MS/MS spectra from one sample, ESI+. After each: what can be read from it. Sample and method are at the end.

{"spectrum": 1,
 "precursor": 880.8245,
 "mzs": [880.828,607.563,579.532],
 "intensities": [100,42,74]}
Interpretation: Assigned ions: 607.563 C39H75O4+, 579.532 C37H71O4+. Ion formula probably C55H110NO6+. Elutes at 760 s.

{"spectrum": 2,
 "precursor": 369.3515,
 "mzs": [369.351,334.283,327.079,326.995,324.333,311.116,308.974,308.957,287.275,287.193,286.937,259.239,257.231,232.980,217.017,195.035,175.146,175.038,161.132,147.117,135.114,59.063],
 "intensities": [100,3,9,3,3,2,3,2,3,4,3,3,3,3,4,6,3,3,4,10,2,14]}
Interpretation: Low-mass fragments fit 161.132 C12H17+, 147.117 C11H15+. Elutes at 815 s.

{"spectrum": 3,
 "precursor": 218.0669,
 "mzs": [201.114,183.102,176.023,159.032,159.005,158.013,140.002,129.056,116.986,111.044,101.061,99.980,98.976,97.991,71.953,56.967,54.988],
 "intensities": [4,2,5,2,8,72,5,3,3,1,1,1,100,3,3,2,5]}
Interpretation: Likely calcium adduct ion: CaC5H17NO4Na+. Estimated probability 0.55. Elutes at 855 s.

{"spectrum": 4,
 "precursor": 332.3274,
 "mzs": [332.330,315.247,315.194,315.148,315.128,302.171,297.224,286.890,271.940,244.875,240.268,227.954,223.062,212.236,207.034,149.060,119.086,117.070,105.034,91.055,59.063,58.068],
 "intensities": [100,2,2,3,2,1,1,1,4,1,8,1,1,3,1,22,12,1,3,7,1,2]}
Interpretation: Ion formula probably C23H42N+. Elutes at 909 s.

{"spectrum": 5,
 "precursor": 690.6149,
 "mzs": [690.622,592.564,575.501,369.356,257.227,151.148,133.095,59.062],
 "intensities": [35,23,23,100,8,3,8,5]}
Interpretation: Ion formula probably C47H80NO2+. Elutes at 927 s.

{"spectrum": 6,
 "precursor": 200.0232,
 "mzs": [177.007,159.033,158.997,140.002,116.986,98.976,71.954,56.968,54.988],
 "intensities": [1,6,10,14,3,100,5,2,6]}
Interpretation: Likely calcium adduct ion: CaC6H10NO4+. Estimated probability 0.80. Elutes at 1065 s.

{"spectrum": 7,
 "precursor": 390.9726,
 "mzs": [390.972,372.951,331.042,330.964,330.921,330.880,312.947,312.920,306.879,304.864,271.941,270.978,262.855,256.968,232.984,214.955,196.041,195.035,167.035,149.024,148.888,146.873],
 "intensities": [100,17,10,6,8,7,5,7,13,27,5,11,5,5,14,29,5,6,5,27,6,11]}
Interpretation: Reads as inorganic or metal-containing ion. Estimated probability 0.65. Elutes at 1094 s.

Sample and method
Species: Homo sapiens
Material: fasted plasma
Method: positive mode QTOF
Clinical group: bipolar disorder (type I)
Title: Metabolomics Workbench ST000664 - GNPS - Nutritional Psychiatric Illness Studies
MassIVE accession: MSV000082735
